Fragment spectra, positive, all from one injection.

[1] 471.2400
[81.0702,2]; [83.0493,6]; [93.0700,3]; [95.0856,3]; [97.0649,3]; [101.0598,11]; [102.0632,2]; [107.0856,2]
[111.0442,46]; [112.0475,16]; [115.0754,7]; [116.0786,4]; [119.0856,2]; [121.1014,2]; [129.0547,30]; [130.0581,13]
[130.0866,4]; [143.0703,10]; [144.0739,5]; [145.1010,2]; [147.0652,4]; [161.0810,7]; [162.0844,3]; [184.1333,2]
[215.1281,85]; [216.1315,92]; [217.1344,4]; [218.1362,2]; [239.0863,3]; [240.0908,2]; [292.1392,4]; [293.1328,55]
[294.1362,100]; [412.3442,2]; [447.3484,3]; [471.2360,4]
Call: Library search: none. No confident formula. Small ions: 161.0810 C7H13O4+, 143.0703 C7H11O3+, 129.0547 C6H9O3+, 115.0754 C6H11O2+, 111.0442 C6H7O2+, 101.0598 C5H9O2+, 83.0493 C5H7O+. Observed at 10.3 min.

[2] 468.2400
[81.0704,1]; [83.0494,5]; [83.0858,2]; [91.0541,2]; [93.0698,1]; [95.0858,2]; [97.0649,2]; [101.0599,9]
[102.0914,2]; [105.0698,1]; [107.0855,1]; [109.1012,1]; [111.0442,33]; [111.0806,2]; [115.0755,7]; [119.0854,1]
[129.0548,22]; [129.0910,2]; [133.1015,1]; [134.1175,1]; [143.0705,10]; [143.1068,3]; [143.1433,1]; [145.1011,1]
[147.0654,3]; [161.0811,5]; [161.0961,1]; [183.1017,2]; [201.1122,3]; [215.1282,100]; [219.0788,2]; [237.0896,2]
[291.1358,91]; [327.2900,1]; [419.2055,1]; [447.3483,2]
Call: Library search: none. No confident formula. Small ions: 161.0811 C7H13O4+, 143.0705 C7H11O3+, 129.0548 C6H9O3+, 115.0755 C6H11O2+, 111.0442 C6H7O2+, 101.0599 C5H9O2+, 83.0494 C5H7O+. Observed at 10.3 min.

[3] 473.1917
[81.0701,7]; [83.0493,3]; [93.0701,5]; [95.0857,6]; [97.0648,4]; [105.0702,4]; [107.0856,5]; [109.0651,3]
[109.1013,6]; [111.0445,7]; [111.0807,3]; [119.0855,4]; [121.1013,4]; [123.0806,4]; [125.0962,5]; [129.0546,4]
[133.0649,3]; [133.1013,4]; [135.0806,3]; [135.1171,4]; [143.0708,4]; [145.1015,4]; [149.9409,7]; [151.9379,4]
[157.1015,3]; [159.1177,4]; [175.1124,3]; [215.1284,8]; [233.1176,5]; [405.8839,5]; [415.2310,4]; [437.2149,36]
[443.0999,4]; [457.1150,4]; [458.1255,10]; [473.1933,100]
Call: Ion formula probably C21H35ClNaO8+. Another ion of the same compound would help confirm this. Confidence 0.55. Observed at 10.3 min.
Peak assignments: 473.1933: precursor; 437.2149: C21H34NaO8+ (loss of HCl); 233.1176: C14H17O3+; 215.1284: C11H19O4+; 175.1124: C12H15O+; 159.1177: C12H15+; 157.1015: C12H13+; 145.1015: C11H13+; 143.0708: C7H11O3+; 135.1171: C10H15+; 135.0806: C9H11O+; 133.1013: C10H13+; 133.0649: C9H9O+; 129.0546: C6H9O3+; 125.0962: C8H13O+; 123.0806: C8H11O+; 121.1013: C9H13+; 119.0855: C9H11+; 111.0807: C7H11O+; 111.0445: C6H7O2+; 109.1013: C8H13+; 109.0651: C7H9O+; 107.0856: C8H11+; 105.0702: C8H9+; 97.0648: C6H9O+; 95.0857: C7H11+; 93.0701: C7H9+; 83.0493: C5H7O+; 81.0701: C6H9+

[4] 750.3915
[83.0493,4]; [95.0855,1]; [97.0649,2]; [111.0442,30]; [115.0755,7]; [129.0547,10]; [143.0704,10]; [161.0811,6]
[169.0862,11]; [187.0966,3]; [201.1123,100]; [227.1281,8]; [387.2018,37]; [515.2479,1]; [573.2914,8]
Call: C35H60NO16+; most likely C35H56O16 as [M+NH4]+. No structure assigned. Likely class: Carboxylic acids and derivatives. Confidence 0.88. Observed at 10.3 min.
Peak assignments: 573.2914: C28H45O12+; 387.2018: C19H31O8+; 227.1281: C12H19O4+; 201.1123: C10H17O4+; 169.0862: C9H13O3+; 161.0811: C7H13O4+; 143.0704: C7H11O3+; 129.0547: C6H9O3+; 115.0755: C6H11O2+; 111.0442: C6H7O2+; 83.0493: C5H7O+

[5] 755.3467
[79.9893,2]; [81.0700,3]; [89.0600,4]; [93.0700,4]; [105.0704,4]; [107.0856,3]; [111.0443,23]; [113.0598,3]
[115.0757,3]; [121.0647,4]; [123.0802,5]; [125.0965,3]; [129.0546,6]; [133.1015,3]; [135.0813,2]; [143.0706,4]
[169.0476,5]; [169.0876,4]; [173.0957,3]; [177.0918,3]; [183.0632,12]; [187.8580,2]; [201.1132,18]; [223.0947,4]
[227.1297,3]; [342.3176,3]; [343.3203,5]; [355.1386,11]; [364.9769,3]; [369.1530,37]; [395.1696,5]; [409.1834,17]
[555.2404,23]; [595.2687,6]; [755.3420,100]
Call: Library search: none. No confident formula. Small ions: 143.0706 C7H11O3+, 133.1015 C10H13+, 129.0546 C6H9O3+, 125.0965 C8H13O+, 123.0802 C8H11O+, 121.0647 C8H9O+, 115.0757 C6H11O2+, 113.0598 C6H9O2+, 111.0443 C6H7O2+, 107.0856 C8H11+, 105.0704 C8H9+, 93.0700 C7H9+, 89.0600 C4H9O2+, 81.0700 C6H9+. Observed at 10.3 min.

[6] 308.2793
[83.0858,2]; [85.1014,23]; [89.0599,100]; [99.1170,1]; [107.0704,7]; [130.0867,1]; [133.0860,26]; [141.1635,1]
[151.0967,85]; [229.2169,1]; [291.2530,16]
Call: [M+NH4]+ of C16H34O4; a weak lead is 2-[2-(2-decoxyethoxy)ethoxy]ethanol, CCCCCCCCCCOCCOCCOCCO or something close to it. Likely class: Organooxygen compounds. Confidence 0.56. Observed at 10.4 min.
Ranked candidates for C16H34O4 [M+NH4]+: 2-[2-(2-decoxyethoxy)ethoxy]ethanol, CCCCCCCCCCOCCOCCOCCO (0.56); 2-[2-[2-(8-methylnonoxy)ethoxy]ethoxy]ethanol, CC(C)CCCCCCCOCCOCCOCCO (0.11); something else (0.33)
Peak assignments: 291.2530: C16H35O4+ (loss of NH3); 151.0967: C6H15O4+; 107.0704: C4H11O3+; 85.1014: C6H13+

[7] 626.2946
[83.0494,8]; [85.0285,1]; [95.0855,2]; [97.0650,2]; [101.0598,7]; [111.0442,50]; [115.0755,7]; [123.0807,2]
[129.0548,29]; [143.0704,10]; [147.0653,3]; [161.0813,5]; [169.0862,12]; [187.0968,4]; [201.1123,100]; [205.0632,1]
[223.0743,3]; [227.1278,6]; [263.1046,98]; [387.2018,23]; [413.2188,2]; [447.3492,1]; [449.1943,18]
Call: Ion formula probably C28H49ClNO12+. Confidence 0.67. Observed at 10.4 min.
Peak assignments: 449.1943: C21H34ClO8+; 387.2018: C19H31O8+; 263.1046: C12H20ClO4+; 227.1278: C12H19O4+; 201.1123: C10H17O4+; 169.0862: C9H13O3+; 161.0813: C7H13O4+; 143.0704: C7H11O3+; 129.0548: C6H9O3+; 115.0755: C6H11O2+; 111.0442: C6H7O2+; 101.0598: C5H9O2+; 83.0494: C5H7O+

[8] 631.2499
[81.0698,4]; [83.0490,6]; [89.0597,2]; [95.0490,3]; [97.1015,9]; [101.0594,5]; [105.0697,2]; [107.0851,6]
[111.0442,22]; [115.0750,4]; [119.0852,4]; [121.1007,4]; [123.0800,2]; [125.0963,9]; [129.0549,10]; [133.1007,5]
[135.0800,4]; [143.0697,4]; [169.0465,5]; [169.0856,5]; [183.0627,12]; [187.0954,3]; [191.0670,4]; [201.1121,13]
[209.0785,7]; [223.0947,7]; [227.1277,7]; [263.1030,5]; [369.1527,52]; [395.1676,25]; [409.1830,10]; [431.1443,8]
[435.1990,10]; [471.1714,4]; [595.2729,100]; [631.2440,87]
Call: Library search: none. No confident formula. Precursor loses HCl to 595.2729. Small ions: 129.0549 C6H9O3+, 125.0963 C8H13O+, 111.0442 C6H7O2+, 107.0851 C8H11+, 97.1015 C7H13+, 83.0490 C5H7O+. Observed at 10.4 min.

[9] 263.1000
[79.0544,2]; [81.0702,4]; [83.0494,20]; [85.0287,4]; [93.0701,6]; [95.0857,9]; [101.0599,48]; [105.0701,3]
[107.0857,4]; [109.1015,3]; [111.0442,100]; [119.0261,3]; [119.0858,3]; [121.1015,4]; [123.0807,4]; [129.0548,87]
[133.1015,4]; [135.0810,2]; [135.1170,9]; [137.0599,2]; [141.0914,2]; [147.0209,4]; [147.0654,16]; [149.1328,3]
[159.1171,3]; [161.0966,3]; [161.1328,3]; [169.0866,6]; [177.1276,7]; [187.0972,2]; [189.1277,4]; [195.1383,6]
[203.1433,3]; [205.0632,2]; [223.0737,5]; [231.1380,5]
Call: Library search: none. No confident formula. Small ions: 169.0866 C9H13O3+, 147.0654 C6H11O4+, 129.0548 C6H9O3+, 111.0442 C6H7O2+, 101.0599 C5H9O2+, 95.0857 C7H11+, 93.0701 C7H9+, 83.0494 C5H7O+. Observed at 10.4 min.

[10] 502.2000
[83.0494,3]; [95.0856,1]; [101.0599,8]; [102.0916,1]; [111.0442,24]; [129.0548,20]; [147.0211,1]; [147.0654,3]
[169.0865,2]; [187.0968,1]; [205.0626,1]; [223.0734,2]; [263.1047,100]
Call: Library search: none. Formula candidates: C26H33NO7P+ (score 0.44, explains 100%). Small ions: 129.0548 C6H9O3+, 111.0442 C6H7O2+, 101.0599 C5H9O2+. Observed at 10.4 min.

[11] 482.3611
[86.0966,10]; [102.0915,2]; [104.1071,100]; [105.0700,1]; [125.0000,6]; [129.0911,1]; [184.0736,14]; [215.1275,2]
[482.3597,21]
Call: Likely the lipid LPC O-16:0 (C24H52NO6P, [M+H]+). Confidence 0.84. Observed at 10.4 min.
Peak assignments: 482.3597: precursor; 184.0736: C5H15NO4P+; 125.0000: C2H6O4P+; 104.1071: C5H14NO+; 86.0966: C5H12N+

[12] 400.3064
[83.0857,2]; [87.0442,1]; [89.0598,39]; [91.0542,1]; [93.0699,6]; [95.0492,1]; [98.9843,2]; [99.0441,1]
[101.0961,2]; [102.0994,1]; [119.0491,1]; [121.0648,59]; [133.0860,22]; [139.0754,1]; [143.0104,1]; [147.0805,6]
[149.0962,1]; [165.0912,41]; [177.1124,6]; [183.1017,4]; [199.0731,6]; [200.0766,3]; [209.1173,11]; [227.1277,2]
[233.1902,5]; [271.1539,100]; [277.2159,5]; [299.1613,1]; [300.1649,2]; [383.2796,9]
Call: Likely Triton X-45(n=4), CC(C)(C)CC(C)(C)c1ccc(OCCOCCOCCOCCO)cc1 (C22H38O5, [M+NH4]+). Likely class: Benzene and substituted derivatives. Confidence 0.78. Observed at 10.4 min.
Ranked candidates for C22H38O5 [M+NH4]+: Triton X-45(n=4), CC(C)(C)CC(C)(C)c1ccc(OCCOCCOCCOCCO)cc1 (0.78); something else (0.22)
Peak assignments: 383.2796: C22H39O5+ (loss of NH3); 271.1539: C14H23O5+; 209.1173: C12H17O3+; 183.1017: C10H15O3+; 165.0912: C10H13O2+; 147.0805: C10H11O+; 121.0648: C8H9O+; 93.0699: C7H9+

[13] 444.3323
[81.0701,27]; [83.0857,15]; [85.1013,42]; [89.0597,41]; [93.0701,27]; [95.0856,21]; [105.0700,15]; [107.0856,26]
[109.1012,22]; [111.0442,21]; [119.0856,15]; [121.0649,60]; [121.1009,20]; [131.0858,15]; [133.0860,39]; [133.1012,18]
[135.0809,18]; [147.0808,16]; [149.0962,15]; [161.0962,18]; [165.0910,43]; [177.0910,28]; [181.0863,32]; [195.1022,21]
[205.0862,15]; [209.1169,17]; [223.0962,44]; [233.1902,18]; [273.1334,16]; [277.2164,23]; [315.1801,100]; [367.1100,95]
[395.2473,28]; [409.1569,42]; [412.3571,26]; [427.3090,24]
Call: Ion formula probably C24H46NO6+. Confidence 0.81. Observed at 10.4 min.
Peak assignments: 315.1801: C16H27O6+; 273.1334: C13H21O6+; 233.1902: C16H25O+; 223.0962: C12H15O4+; 209.1169: C12H17O3+; 205.0862: C12H13O3+; 195.1022: C11H15O3+; 181.0863: C10H13O3+; 177.0910: C11H13O2+; 165.0910: C10H13O2+; 161.0962: C11H13O+; 149.0962: C10H13O+; 147.0808: C10H11O+; 135.0809: C9H11O+; 133.1012: C10H13+; 131.0858: C10H11+; 121.1009: C9H13+; 121.0649: C8H9O+; 119.0856: C9H11+; 111.0442: C6H7O2+; 109.1012: C8H13+; 107.0856: C8H11+; 105.0700: C8H9+; 95.0856: C7H11+; 93.0701: C7H9+; 85.1013: C6H13+; 83.0857: C6H11+; 81.0701: C6H9+

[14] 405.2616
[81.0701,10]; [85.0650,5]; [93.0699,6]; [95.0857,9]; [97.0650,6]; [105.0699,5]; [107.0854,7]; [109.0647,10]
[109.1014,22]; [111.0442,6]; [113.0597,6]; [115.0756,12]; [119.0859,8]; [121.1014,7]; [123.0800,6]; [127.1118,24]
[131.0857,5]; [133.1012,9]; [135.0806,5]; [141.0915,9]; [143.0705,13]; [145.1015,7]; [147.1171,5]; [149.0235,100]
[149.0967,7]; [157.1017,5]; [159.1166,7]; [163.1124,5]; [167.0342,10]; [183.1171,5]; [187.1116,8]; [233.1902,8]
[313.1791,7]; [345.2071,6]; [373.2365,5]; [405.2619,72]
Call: Ion formula probably C22H38NaO5+. Confidence 0.66. Observed at 10.4 min.
Peak assignments: 405.2619: precursor; 373.2365: C21H34NaO4+ (loss of CH4O); 233.1902: C16H25O+; 187.1116: C13H15O+; 183.1171: C14H15+; 167.0342: C8H7O4+; 163.1124: C11H15O+; 159.1166: C12H15+; 157.1017: C12H13+; 149.0967: C10H13O+; 149.0235: C8H5O3+; 147.1171: C11H15+; 145.1015: C11H13+; 143.0705: C7H11O3+; 141.0915: C8H13O2+; 135.0806: C9H11O+; 133.1012: C10H13+; 131.0857: C10H11+; 127.1118: C8H15O+; 123.0800: C8H11O+; 121.1014: C9H13+; 119.0859: C9H11+; 115.0756: C6H11O2+; 113.0597: C6H9O2+; 111.0442: C6H7O2+; 109.1014: C8H13+; 109.0647: C7H9O+; 107.0854: C8H11+; 105.0699: C8H9+; 97.0650: C6H9O+; 95.0857: C7H11+; 93.0699: C7H9+; 85.0650: C5H9O+; 81.0701: C6H9+

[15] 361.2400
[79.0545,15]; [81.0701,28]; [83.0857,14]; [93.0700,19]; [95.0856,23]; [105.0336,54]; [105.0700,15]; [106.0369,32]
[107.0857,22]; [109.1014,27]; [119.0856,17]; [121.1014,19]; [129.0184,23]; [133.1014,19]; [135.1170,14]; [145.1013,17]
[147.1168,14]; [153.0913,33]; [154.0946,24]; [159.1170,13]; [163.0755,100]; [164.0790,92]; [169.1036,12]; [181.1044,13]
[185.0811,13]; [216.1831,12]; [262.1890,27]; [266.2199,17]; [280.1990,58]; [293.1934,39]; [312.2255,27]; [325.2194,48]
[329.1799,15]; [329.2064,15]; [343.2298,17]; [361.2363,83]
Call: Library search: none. No confident formula. Precursor loses H2O to 343.2298, 2 H2O to 325.2194. Small ions: 159.1170 C12H15+, 147.1168 C11H15+, 145.1013 C11H13+, 135.1170 C10H15+, 133.1014 C10H13+, 129.0184 C5H5O4+, 121.1014 C9H13+, 119.0856 C9H11+, 109.1014 C8H13+, 107.0857 C8H11+, 105.0700 C8H9+, 95.0856 C7H11+, 93.0700 C7H9+, 83.0857 C6H11+, 81.0701 C6H9+, 79.0545 C6H7+. Observed at 10.4 min.

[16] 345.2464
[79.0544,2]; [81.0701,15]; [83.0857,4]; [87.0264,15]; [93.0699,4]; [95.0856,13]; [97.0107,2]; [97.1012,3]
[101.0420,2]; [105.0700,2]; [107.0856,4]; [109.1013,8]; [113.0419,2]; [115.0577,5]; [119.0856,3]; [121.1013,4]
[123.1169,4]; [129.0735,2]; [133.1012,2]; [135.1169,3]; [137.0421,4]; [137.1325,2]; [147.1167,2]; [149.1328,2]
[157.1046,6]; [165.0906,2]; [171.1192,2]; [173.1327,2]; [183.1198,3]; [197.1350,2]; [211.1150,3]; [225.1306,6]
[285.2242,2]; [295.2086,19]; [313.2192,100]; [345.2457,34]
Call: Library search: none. Formula candidates: C19H37O3S+ (score 0.49, explains 93%). Precursor loses CH4O to 313.2192. Small ions: 109.1013 C8H13+, 95.0856 C7H11+, 81.0701 C6H9+. Observed at 10.5 min.

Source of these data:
Source given for the study: environmental samples
Acquired on: Q Exactive
Run details: material: reef seawater dissolved organic matter (PPL extract); setting: coral reef, Moorea; extract: solid-phase extraction (PPL)
Dataset: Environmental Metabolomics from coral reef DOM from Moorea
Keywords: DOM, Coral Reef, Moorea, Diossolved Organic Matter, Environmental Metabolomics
